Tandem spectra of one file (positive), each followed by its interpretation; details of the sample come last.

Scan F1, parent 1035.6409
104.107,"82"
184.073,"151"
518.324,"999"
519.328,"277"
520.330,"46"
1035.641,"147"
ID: Tentative composition C52H97N2O14P2+. Class: Glycerophospholipids. Retention time: 6.5 min.
Peak formulas, by exact mass: 1035.641 C52H97N2O14P2+ precursor; 184.073 C5H15NO4P+; 104.107 C5H14NO+

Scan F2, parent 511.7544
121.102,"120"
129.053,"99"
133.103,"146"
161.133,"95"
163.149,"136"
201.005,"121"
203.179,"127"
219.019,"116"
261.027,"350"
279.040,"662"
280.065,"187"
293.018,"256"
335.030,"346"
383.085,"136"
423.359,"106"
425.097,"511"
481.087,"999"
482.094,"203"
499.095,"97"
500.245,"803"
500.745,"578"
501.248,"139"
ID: Low-mass fragments fit 163.149 C12H19+, 161.133 C12H17+, 121.102 C9H13+. No formula scored well. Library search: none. Retention time: 5.8 min.

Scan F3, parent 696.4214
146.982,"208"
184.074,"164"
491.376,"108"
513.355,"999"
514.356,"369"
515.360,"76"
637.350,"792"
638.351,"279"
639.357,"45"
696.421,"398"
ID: Likely formula C35H64NO9P ([M+Na]+, ion C35H64NNaO9P+). Class: Glycerophospholipids. Retention time: 7.7 min.
Peak formulas, by exact mass: 696.421 C35H64NNaO9P+ precursor; 146.982 C2H5NaO4P+
Possible structures for C35H64NO9P [M+Na]+ (probability): CCCCCCCCCCCCCCCC(=O)OCC(COP(=O)([O-])OCC[N+](C)(C)C)OC(=O)CCCCCCc1ccco1 (in silico), p=0.06; not listed, p=0.94

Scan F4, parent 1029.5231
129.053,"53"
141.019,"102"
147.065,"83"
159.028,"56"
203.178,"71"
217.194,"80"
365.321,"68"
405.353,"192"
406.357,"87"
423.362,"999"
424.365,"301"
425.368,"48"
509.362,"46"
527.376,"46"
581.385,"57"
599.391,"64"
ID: Likely Pisumsaponin I, CC1OC(OC2C(OC3C(OC4CCC5(C)C(CCC6(C)C5CC=C5C7CC(C)(C)CC(OC(=O)CC(=O)O)C7(C)CCC56C)C4(C)CO)OC(C(=O)O)C(O)C3O)OC(CO)C(O)C2O)C(O)C(O)C1O or a close isomer (C51H80O21, [M+H]+). Class: Prenol lipids. Retention time: 5.6 min.
Peak formulas, by exact mass: 581.385 C36H53O6+; 509.362 C33H49O4+; 423.362 C30H47O+; 405.353 C30H45+; 365.321 C27H41+; 217.194 C16H25+; 203.178 C15H23+; 159.028 C6H7O5+; 147.065 C6H11O4+; 141.019 C6H5O4+
Possible structures for C51H80O21 [M+H]+ (probability): Pisumsaponin I, CC1OC(OC2C(OC3C(OC4CCC5(C)C(CCC6(C)C5CC=C5C7CC(C)(C)CC(OC(=O)CC(=O)O)C7(C)CCC56C)C4(C)CO)OC(C(=O)O)C(O)C3O)OC(CO)C(O)C2O)C(O)C(O)C1O, p=0.08; 3-(4'O-Malonyl)Rha(1-2)Gal(1-2)GluA-Soyasaponenol B( NMR), CC1OC(OC2C(OC3C(OC4CCC5(C)C(CCC6(C)C5CC=C5C7CC(C)(C)CC(O)C7(C)CCC56C)C4(C)CO)OC(C(=O)O)C(O)C3O)OC(CO)C(O)C2O)C(O)C(O)C1OC(=O)CC(=O)O, p=0.06; not listed, p=0.86

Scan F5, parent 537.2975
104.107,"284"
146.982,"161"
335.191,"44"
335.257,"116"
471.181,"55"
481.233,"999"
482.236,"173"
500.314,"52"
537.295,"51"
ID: Mass differences fit C4H8 to 481.233. Low-mass fragments fit 104.107 C5H14NO+. No formula scored well. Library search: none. Retention time: 6.5 min.

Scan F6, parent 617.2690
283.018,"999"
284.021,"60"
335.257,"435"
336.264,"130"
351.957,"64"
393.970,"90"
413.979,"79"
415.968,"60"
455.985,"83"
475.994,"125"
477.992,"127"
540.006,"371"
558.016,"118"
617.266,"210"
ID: Likely formula C27H47O12P ([M+Na]+, ion C27H47NaO12P+). Class: Glycerophospholipids. Retention time: 6.2 min.
Peak formulas, by exact mass: 617.266 C27H47NaO12P+ precursor; 335.257 C21H35O3+; 283.018 C6H13NaO9P+

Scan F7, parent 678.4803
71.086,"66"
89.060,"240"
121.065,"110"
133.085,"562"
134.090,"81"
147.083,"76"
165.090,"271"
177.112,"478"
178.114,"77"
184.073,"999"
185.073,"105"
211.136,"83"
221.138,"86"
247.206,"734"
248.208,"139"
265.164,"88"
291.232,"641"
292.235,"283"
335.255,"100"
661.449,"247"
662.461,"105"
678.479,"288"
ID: Low-mass fragments fit 121.065 C8H9O+, 89.060 C4H9O2+, 71.086 C5H11+. No formula scored well. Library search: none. Retention time: 7.6 min.

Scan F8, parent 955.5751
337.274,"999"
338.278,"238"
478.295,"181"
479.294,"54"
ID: Tentative composition C46H89N2O14P2+. Class: Glycerophospholipids. Retention time: 6.7 min.
Peak formulas, by exact mass: 478.295 C30H40NO4+; 337.274 C21H37O3+

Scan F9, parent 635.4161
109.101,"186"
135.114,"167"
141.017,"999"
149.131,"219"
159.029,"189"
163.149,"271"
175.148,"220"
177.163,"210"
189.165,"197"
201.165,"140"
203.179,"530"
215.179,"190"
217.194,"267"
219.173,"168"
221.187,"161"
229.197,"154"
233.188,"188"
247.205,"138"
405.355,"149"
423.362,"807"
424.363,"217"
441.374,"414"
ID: Likely formula C36H58O9 ([M+H]+, ion C36H59O9+). Retention time: 6.3 min.
Peak formulas, by exact mass: 423.362 C30H47O+; 247.205 C17H27O+; 217.194 C16H25+; 215.179 C16H23+; 203.179 C15H23+; 177.163 C13H21+; 175.148 C13H19+; 163.149 C12H19+; 159.029 C6H7O5+; 141.017 C6H5O4+; 109.101 C8H13+
Possible structures for C36H58O9 [M+H]+ (probability): soyasapogenol B 3-O-beta-glucuronide, CC1(C)CC(O)C2(C)CCC3(C)C(=CCC4C5(C)CCC(OC6OC(C(=O)O)C(O)C(O)C6O)C(C)(CO)C5CCC43C)C2C1, p=0.17; not listed, p=0.83

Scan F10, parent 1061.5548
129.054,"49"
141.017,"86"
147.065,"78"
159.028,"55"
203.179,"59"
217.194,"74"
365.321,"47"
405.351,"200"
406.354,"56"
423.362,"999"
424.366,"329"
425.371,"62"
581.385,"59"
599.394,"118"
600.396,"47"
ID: Likely formula C52H84O22 ([M+H]+, ion C52H85O22+). Retention time: 6.0 min.
Peak formulas, by exact mass: 599.394 C36H55O7+; 423.362 C30H47O+; 405.351 C30H45+; 365.321 C27H41+; 217.194 C16H25+; 203.179 C15H23+; 147.065 C6H11O4+; 141.017 C6H5O4+; 129.054 C6H9O3+

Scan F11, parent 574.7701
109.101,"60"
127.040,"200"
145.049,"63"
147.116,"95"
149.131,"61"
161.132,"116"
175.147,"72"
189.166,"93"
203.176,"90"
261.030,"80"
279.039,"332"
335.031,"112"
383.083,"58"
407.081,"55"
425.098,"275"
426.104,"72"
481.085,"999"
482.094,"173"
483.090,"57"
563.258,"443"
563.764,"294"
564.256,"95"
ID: Low-mass fragments fit 161.132 C12H17+, 147.116 C11H15+, 109.101 C8H13+. No formula scored well. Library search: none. Retention time: 6.1 min.

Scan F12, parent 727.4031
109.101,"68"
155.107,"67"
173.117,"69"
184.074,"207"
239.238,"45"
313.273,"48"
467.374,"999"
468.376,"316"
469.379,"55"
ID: Probably PI 25:1;O, C34H63O14P, as [M+H]+. Retention time: 7.7 min.
Peak formulas, by exact mass: 467.374 C28H51O5+; 313.273 C19H37O3+; 184.074 C9H12O4+•; 173.117 C9H17O3+; 155.107 C9H15O2+; 109.101 C8H13+

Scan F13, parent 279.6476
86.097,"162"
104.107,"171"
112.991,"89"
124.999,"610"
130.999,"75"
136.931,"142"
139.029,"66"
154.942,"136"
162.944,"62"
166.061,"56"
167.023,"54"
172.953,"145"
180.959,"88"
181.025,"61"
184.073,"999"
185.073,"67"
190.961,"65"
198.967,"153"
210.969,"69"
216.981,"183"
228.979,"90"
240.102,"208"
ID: No formula scored well. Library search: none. Retention time: 6.7 min.

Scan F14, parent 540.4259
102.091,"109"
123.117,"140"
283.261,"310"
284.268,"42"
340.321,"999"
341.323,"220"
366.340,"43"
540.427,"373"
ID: Likely formula C31H57NO6 ([M+H]+, ion C31H58NO6+). Class: Fatty Acyls. Retention time: 7.9 min.
Peak formulas, by exact mass: 540.427 C31H58NO6+ precursor; 340.321 C21H42NO2+; 123.117 C9H15+; 102.091 C5H12NO+
Possible structures for C31H57NO6 [M+H]+ (probability): CCCCCCCCCCCCCCCC(=O)OCCN1C(C)(C)CC(OC(=O)CCC(=O)O)CC1(C)C (in silico), p=0.23; not listed, p=0.77

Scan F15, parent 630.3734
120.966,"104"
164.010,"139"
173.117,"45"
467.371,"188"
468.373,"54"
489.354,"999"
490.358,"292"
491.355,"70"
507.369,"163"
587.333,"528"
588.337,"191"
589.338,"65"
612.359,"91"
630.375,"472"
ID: Likely formula C30H58NO9P ([M+Na]+, ion C30H58NNaO9P+). Class: Glycerophospholipids. Retention time: 8.0 min.
Peak formulas, by exact mass: 630.375 C30H58NNaO9P+ precursor; 587.333 C28H53NaO9P+ (loss of C2H5N); 489.354 C28H50NaO5+ (loss of C2H8NO4P); 173.117 C9H17O3+

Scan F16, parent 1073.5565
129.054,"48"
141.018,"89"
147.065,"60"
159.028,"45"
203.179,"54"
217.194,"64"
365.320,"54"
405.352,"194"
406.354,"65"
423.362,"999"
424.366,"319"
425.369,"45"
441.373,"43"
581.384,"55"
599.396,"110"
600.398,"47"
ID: Likely formula C53H84O22 ([M+H]+, ion C53H85O22+). Retention time: 5.7 min.
Peak formulas, by exact mass: 599.396 C36H55O7+; 441.373 C30H49O2+; 423.362 C30H47O+; 405.352 C30H45+; 365.320 C27H41+; 217.194 C16H25+; 203.179 C15H23+; 159.028 C6H7O5+; 147.065 C6H11O4+; 141.018 C6H5O4+; 129.054 C6H9O3+

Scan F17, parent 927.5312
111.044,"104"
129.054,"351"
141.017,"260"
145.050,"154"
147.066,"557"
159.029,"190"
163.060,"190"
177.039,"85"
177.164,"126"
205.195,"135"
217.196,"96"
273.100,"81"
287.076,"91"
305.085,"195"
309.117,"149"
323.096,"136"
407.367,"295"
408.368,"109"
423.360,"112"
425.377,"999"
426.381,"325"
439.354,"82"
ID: Likely formula C48H78O17 ([M+H]+, ion C48H79O17+). Class: Organooxygen compounds. Retention time: 6.0 min.
Peak formulas, by exact mass: 425.377 C30H49O+; 407.367 C30H47+; 323.096 C12H19O10+; 309.117 C12H21O9+; 287.076 C12H15O8+; 217.196 C16H25+; 205.195 C15H25+; 177.164 C13H21+; 177.039 C6H9O6+; 163.060 C6H11O5+; 159.029 C6H7O5+; 147.066 C6H11O4+; 145.050 C6H9O4+; 141.017 C6H5O4+; 129.054 C6H9O3+; 111.044 C6H7O2+
Possible structures for C48H78O17 [M+H]+ (probability): CC1OC(OC2C(OC3C(OC4CCC5(C)C(CCC6(C)C5CC=C5C7CC(C)(C)CC(O)C7(C)CCC56C)C4(C)C)OC(C(=O)O)C(O)C3O)OC(CO)C(O)C2O)C(O)C(O)C1O, p=0.30; not listed, p=0.70

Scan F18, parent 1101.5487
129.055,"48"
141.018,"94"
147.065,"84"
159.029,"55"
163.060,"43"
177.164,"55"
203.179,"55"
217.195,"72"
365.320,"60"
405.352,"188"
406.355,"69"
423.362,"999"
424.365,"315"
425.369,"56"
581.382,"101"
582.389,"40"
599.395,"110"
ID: Tentative composition C54H85O23+. Retention time: 5.6 min.
Peak formulas, by exact mass: 423.362 C30H47O+; 405.352 C30H45+; 365.320 C27H41+; 217.195 C16H25+; 203.179 C15H23+; 177.164 C13H21+; 163.060 C6H11O5+; 159.029 C6H7O5+; 147.065 C6H11O4+; 141.018 C6H5O4+; 129.055 C6H9O3+

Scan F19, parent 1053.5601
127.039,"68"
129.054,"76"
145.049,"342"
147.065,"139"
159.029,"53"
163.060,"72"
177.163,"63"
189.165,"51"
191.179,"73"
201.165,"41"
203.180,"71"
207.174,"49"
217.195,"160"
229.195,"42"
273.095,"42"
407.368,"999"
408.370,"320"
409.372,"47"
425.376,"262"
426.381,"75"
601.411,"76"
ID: Tentatively CC1OC(OC2C(OC3C(OC4CCC5(C)C(CCC6(C)C5CC=C5C7CC(C)(C)CC(O)C7(C)CCC56C)C4(C)C)OC(C(=O)O)C(O)C3O)OC(CO)C(O)C2OC2OC(CO)C(O)C(O)C2O)C(O)C(O)C1O or a related isomer (C54H88O22, [M+H-2H2O]+). Retention time: 6.2 min.
Peak formulas, by exact mass: 601.411 C36H57O7+; 425.376 C30H49O+; 407.368 C30H47+; 229.195 C17H25+; 217.195 C16H25+; 207.174 C14H23O+; 203.180 C15H23+; 191.179 C14H23+; 177.163 C13H21+; 163.060 C6H11O5+; 159.029 C6H7O5+; 147.065 C6H11O4+; 145.049 C6H9O4+; 129.054 C6H9O3+; 127.039 C6H7O3+
Possible structures for C54H88O22 [M+H-2H2O]+ (probability): CC1OC(OC2C(OC3C(OC4CCC5(C)C(CCC6(C)C5CC=C5C7CC(C)(C)CC(O)C7(C)CCC56C)C4(C)C)OC(C(=O)O)C(O)C3O)OC(CO)C(O)C2OC2OC(CO)C(O)C(O)C2O)C(O)C(O)C1O, p=0.08; CC1OC(OC2C(OC3C(OC4CCC5(C)C(CCC6(C)C5CC=C5C7CC(C)(C)CC(OC8OC(CO)C(O)C(O)C8O)C7(C)CCC56C)C4(C)C)OC(C(=O)O)C(O)C3O)OC(CO)C(O)C2O)C(O)C(O)C1O, p=0.05; not listed, p=0.87

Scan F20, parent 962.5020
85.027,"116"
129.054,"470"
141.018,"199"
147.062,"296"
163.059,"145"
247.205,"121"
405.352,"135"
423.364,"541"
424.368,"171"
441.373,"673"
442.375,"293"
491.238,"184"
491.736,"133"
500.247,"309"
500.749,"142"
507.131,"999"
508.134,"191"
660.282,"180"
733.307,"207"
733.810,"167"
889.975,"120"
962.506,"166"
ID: Low-mass fragments fit 129.054 C6H9O3+. No formula scored well. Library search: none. Retention time: 5.8 min.

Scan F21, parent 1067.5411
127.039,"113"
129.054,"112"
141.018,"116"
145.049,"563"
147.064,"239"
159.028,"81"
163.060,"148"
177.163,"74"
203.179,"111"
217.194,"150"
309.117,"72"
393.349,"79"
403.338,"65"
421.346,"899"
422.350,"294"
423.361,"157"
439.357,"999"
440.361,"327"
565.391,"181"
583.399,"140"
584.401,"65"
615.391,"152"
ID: Tentative composition C54H83O21+. Retention time: 6.0 min.
Peak formulas, by exact mass: 439.357 C30H47O2+; 423.361 C30H47O+; 421.346 C30H45O+; 309.117 C12H21O9+; 217.194 C16H25+; 203.179 C15H23+; 177.163 C13H21+; 163.060 C6H11O5+; 159.028 C6H7O5+; 147.064 C6H11O4+; 145.049 C6H9O4+; 141.018 C6H5O4+; 129.054 C6H9O3+; 127.039 C6H7O3+

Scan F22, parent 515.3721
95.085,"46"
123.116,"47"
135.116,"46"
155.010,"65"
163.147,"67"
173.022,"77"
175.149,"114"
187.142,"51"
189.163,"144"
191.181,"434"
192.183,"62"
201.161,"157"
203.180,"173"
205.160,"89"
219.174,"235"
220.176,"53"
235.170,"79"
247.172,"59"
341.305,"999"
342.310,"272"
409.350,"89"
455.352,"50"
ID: Tentative composition C32H51O5+. Retention time: 7.8 min.
Peak formulas, by exact mass: 455.352 C30H47O3+ (loss of C2H4O2); 341.305 C21H41O3+ (loss of C11H10O2); 235.170 C15H23O2+; 219.174 C15H23O+; 203.180 C15H23+; 189.163 C14H21+; 163.147 C12H19+; 135.116 C10H15+; 123.116 C9H15+; 95.085 C7H11+
Possible structures for C32H50O5 [M+H]+ (probability): CC(=O)OC1CCC2(C)C(CCC3(C)C2CC=C2C4C(C(=O)O)(CCC(C)C4(C)O)CCC23C)C1(C)C, p=0.20; CC(=O)OC1(C)CCC2(C(=O)O)CCC3(C)C(=CCC4C5(C)CCC(O)C(C)(C)C5CCC43C)C2C1C, p=0.06; not listed, p=0.74

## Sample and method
Source given for the study: food metagenome
Acquired on: maXis
Preparation in this study: Ethanol extraction of food samples; C18 reversed-phase UHPLC on a Bruker maXis Impact, positive-mode LC-MS/MS.
Sample metadata: material: black eyed peas; extract: ethanol; food group: Cowpeas_dry_cooked_NS_as_to_fat_added_in_cooking; method: C18 RP-UHPLC, positive mode, maXis Impact
Data set: GFOP - Food - Plate15 grain
Repository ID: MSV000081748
